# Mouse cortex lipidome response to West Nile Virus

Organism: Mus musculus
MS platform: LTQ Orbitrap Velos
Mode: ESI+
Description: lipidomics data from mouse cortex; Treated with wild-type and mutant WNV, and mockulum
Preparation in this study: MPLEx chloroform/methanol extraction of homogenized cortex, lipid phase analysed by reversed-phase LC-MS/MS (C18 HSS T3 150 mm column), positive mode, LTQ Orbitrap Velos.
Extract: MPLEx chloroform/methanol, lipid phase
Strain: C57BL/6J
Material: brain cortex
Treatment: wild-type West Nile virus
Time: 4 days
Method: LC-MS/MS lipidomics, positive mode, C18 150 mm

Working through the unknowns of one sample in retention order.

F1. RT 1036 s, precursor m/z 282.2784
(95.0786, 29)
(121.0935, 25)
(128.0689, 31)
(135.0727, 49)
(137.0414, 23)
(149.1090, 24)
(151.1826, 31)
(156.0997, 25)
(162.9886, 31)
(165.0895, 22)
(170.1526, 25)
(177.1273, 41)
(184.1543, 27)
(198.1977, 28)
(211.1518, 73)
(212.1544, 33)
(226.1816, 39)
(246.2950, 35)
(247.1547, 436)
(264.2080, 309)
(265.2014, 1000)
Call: Best ion formula, uncertain: C18H36NO+. Much of the strong signal is not assigned to this ion.

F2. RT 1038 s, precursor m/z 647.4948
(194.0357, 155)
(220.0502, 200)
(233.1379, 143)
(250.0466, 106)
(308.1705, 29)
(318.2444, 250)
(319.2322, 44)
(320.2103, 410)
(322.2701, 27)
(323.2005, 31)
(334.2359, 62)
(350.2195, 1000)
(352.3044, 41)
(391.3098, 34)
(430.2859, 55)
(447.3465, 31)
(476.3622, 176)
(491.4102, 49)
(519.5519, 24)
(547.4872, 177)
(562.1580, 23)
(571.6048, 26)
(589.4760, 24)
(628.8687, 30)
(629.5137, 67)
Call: C36H68N2NaO6+; most likely C36H68N2O6 as [M+Na]+. No structure assigned. This scan alone may not settle the call.
Peak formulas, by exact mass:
  491.4102 C31H55O4+
  233.1379 C11H21O5+

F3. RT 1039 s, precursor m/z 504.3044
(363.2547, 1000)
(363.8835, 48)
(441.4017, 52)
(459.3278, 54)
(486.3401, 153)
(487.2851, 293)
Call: Best ion formula, uncertain: C23H48NNaO7P+. This scan alone may not settle the call.

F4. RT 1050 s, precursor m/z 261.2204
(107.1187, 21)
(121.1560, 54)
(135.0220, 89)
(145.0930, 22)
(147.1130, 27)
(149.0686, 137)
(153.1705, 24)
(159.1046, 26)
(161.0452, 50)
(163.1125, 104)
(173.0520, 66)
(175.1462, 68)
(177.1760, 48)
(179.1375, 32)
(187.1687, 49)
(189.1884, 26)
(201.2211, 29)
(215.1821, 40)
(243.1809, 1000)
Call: Composition C18H29O+; not identified further. This scan alone may not settle the call. Much of the strong signal is not assigned to this ion.

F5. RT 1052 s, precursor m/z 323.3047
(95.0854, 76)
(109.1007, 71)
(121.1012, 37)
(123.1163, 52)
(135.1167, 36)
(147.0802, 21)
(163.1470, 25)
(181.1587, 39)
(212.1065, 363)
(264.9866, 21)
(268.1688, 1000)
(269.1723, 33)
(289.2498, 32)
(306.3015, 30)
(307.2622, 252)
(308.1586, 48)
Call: Best ion formula, uncertain: C20H39N2O+. This scan alone may not settle the call. Much of the strong signal is not assigned to this ion.

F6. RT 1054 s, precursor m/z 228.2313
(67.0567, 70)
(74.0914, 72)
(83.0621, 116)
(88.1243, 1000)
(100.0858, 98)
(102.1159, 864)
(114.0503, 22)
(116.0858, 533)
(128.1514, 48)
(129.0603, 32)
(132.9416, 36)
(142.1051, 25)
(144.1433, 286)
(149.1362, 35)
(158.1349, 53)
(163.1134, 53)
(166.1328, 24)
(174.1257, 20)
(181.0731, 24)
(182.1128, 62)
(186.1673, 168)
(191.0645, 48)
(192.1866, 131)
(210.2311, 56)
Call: Best ion formula, uncertain: C14H30NO+. This scan alone may not settle the call. Much of the strong signal is not assigned to this ion.

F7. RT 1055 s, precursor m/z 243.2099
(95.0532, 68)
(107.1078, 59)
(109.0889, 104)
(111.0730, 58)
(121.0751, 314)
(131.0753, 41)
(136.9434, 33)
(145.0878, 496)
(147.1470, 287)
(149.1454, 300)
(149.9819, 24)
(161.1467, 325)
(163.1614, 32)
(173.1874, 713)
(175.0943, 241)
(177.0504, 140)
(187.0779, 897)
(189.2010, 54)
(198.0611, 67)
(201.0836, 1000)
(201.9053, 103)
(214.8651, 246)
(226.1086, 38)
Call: Composition C18H27+; not identified further. This scan alone may not settle the call. Much of the strong signal is not assigned to this ion.

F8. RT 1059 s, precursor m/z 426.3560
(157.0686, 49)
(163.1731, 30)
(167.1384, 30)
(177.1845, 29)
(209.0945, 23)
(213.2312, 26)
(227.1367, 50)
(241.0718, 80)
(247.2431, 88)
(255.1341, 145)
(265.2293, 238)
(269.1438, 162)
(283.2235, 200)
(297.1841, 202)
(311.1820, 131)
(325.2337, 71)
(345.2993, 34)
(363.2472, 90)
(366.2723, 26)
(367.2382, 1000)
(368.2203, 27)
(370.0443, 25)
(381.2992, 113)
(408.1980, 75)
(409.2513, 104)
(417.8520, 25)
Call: Composition C25H48NO4+; not identified further. This scan alone may not settle the call. Much of the strong signal is not assigned to this ion.

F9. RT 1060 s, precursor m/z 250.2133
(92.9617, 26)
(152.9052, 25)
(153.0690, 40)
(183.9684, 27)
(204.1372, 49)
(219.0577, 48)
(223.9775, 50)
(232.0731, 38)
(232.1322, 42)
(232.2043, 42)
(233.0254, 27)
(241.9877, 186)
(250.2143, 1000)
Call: Best ion formula, uncertain: C14H29NNaO+. This ion alone may not settle the call.

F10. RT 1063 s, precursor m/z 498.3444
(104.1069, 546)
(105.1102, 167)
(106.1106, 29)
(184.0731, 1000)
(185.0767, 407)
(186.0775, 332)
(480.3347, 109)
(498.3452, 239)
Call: Best ion formula, uncertain: C24H51NO7P+. The selected precursor is its M+2 isotope peak.

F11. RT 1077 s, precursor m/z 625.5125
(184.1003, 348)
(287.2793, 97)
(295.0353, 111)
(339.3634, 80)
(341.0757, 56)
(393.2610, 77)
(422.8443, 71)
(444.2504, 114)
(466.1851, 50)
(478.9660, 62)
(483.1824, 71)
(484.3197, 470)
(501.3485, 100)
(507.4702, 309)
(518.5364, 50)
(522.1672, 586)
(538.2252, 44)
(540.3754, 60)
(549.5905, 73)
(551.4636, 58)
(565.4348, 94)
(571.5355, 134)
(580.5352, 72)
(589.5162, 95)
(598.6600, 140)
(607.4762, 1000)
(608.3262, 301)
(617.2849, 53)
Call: Best ion formula, uncertain: C36H69N2O6+. This ion alone may not settle the call.

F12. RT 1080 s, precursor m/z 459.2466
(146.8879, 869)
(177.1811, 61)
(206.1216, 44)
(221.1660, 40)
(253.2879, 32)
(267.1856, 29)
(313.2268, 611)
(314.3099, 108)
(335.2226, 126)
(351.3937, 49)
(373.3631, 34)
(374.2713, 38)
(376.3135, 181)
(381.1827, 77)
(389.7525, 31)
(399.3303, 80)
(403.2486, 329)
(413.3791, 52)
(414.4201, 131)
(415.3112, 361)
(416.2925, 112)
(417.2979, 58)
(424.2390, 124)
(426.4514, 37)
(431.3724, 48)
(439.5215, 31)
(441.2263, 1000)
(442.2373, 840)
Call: Best ion formula, uncertain: C21H41NaO7P+. This scan alone may not settle the call.

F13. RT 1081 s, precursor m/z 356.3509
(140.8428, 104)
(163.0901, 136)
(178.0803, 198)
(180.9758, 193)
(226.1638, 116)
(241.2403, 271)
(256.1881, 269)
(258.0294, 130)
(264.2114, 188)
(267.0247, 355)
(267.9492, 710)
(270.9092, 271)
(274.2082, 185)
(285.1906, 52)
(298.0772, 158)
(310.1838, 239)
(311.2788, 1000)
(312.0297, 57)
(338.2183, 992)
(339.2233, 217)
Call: Best ion formula, uncertain: C22H46NO2+. Much of the strong signal is not assigned to this ion.

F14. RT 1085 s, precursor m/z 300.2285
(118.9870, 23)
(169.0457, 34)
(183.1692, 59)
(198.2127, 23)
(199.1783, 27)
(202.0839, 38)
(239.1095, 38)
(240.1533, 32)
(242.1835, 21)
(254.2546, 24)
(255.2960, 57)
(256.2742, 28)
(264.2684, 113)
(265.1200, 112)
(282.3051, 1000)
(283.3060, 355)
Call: Composition C18H31NNaO+; not identified further. This ion alone may not settle the call. Much of the strong signal is not assigned to this ion.

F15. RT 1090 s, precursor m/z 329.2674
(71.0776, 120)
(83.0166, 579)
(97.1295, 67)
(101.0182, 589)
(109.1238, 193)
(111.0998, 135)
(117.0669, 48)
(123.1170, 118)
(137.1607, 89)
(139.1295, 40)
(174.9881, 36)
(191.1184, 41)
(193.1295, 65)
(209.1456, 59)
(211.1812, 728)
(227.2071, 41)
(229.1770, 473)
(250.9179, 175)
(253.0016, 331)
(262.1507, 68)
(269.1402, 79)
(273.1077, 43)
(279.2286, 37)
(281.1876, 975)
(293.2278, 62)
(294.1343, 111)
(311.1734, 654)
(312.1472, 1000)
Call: Best ion formula, uncertain: C19H37O4+. This scan alone may not settle the call. Much of the strong signal is not assigned to this ion.
